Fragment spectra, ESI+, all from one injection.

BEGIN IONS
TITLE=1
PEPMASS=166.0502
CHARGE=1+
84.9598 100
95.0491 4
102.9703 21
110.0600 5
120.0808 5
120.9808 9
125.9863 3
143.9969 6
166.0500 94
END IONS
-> Probably not a sample metabolite as such: calcium adduct ion, CaC2H12N3O3+. (p = 0.59). Retention time: 109 s.

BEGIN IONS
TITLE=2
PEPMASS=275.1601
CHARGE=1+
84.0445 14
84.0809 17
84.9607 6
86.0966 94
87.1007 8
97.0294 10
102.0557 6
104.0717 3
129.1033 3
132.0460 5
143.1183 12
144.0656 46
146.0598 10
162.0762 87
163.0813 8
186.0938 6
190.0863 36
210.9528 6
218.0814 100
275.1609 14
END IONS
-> Neutral losses: C5H8O4 to 143.1183. Likely formula C12H22N2O5 ([M+H]+, ion C12H23N2O5+). (p = 0.98). Retention time: 92 s.

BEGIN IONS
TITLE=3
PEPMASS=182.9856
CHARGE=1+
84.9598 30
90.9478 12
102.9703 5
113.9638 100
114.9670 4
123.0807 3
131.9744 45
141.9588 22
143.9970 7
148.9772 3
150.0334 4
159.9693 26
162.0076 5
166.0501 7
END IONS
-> Likely inorganic or metal-containing ion. (p = 0.80). Retention time: 111 s.

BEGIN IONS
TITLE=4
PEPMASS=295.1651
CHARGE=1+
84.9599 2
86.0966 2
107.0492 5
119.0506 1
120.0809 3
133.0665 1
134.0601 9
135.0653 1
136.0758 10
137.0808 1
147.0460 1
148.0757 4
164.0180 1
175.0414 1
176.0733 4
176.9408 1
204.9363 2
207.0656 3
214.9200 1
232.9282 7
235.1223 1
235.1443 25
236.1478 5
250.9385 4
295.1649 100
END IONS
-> Neutral losses: C2H4O2 to 235.1443. Likely formula C15H22N2O4 ([M+H]+, ion C15H23N2O4+). (p = 0.73). Retention time: 107 s.
Structure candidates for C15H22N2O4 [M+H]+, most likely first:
  2-(6-aminohexanoylamino)-3-(4-hydroxyphenyl)propanoic acid, NCCCCCC(=O)NC(Cc1ccc(O)cc1)C(=O)O: 0.07
  H-Tyr-Leu-OH, CC(C)CC(NC(=O)C(N)Cc1ccc(O)cc1)C(=O)O: 0.03
  other: 0.90

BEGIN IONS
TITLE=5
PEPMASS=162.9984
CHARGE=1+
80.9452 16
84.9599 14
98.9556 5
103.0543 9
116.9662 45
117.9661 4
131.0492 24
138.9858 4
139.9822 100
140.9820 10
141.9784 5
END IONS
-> Likely inorganic or metal-containing ion. (p = 0.80). Retention time: 92 s.

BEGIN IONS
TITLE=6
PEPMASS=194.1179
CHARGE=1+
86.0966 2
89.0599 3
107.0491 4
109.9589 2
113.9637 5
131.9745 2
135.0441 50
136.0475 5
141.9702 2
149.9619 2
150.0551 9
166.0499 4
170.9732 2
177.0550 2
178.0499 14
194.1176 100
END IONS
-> Neutral losses: C3H9N to 135.0441. Likely formula C11H15NO2 ([M+H]+, ion C11H16NO2+). (p = 0.72). Retention time: 96 s.

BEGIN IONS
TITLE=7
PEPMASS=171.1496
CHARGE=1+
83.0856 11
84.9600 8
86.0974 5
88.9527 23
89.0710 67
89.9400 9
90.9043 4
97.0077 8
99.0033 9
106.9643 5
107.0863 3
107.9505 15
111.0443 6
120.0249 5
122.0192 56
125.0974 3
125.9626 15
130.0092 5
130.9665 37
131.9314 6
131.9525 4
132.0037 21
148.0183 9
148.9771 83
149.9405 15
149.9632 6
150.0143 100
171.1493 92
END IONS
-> Best ion formula, uncertain: C9H19N2O+. This spectrum alone may not be enough to confirm it. Much of the strong signal is not assigned to this ion. Retention time: 93 s.

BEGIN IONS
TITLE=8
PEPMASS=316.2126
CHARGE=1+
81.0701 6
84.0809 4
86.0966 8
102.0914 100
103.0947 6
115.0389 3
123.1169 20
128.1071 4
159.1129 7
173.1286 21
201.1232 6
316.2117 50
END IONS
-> [M+H]+ of C16H29NO5; best candidate, uncertain: COC(=O)CCC(=O)OCCN1C(C)(C)CC(O)CC1(C)C. A better scan would help confirm this. (p = 0.53). Retention time: 106 s.
Structure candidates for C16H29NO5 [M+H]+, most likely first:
  COC(=O)CCC(=O)OCCN1C(C)(C)CC(O)CC1(C)C: 0.53
  C=C(CC(=O)OC)OOCCN1C(C)(C)CC(O)CC1(C)C: 0.08
  other: 0.39

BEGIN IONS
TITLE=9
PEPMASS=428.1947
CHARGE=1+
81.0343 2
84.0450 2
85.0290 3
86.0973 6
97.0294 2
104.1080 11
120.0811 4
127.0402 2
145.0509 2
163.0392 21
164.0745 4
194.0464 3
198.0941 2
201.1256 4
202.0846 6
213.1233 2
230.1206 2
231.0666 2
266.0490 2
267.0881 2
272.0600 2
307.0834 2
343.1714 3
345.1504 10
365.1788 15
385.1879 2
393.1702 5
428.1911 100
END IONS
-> Neutral losses: HNCO to 385.1879. By mass alone: 120.0811 C8H10N+, 86.0973 C5H12N+, 85.0290 C4H5O2+, 84.0450 C4H6NO+, 81.0343 C5H5O+. Often a marker: 120.0811 (phenylalanine immonium), 86.0973 (leucine or isoleucine immonium); isomers are possible. Retention time: 90 s.

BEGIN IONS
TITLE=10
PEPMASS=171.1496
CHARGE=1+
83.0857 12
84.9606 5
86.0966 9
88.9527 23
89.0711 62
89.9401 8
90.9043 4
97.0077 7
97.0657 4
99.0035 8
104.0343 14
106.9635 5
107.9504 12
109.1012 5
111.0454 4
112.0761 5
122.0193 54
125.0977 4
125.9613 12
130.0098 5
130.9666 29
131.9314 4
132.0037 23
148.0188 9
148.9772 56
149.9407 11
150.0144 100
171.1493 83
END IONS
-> Best ion formula, uncertain: C9H19N2O+. This spectrum alone may not be enough to confirm it. Much of the strong signal is not assigned to this ion. Retention time: 112 s.

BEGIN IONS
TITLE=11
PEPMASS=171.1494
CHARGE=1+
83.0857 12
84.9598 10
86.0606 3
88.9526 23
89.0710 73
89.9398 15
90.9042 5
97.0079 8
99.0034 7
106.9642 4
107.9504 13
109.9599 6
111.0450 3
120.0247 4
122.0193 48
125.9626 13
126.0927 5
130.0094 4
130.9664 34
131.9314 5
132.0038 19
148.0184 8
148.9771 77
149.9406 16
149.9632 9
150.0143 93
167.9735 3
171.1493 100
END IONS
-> Best ion formula, uncertain: C9H19N2O+. A better scan would help confirm this. Much of the strong signal is not assigned to this ion. Retention time: 88 s.

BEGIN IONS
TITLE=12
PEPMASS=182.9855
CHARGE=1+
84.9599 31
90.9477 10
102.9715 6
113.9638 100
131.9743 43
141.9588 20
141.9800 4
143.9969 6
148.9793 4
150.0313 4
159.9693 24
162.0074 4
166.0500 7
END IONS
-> Likely inorganic or metal-containing ion. (p = 0.80). Retention time: 97 s.

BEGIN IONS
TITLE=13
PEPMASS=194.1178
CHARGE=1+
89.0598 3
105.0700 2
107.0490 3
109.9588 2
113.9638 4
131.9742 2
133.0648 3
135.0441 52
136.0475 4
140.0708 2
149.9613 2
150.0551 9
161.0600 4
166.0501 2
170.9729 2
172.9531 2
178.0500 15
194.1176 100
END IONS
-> Neutral losses: C3H9N to 135.0441. Likely formula C11H15NO2 ([M+H]+, ion C11H16NO2+). (p = 0.72). Retention time: 89 s.

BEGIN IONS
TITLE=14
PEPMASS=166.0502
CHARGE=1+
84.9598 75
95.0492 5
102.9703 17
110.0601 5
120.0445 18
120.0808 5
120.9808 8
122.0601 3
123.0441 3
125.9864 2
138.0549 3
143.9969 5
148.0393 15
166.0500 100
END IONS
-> Probably not a sample metabolite as such: calcium adduct ion, CaC2H12N3O3+. (p = 0.59). Retention time: 99 s.

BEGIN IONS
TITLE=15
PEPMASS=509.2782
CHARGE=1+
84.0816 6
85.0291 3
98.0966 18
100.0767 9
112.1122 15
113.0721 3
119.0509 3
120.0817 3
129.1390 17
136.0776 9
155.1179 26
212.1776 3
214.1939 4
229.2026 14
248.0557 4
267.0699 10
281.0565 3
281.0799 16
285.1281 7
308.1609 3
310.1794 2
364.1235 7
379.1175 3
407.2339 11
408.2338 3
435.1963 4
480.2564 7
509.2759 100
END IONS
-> Best ion formula, uncertain: C28H37N4O5+. A better scan would help confirm this. (p = 0.66). Retention time: 110 s.

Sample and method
Species: Zea mays
Instrument: Q-Exactive
Preparation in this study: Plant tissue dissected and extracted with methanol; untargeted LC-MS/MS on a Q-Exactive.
Treatment: untreated control
Material: corn plant tissue
Extract: methanol
Project: Corn-Bacillus Interaction V
Tags: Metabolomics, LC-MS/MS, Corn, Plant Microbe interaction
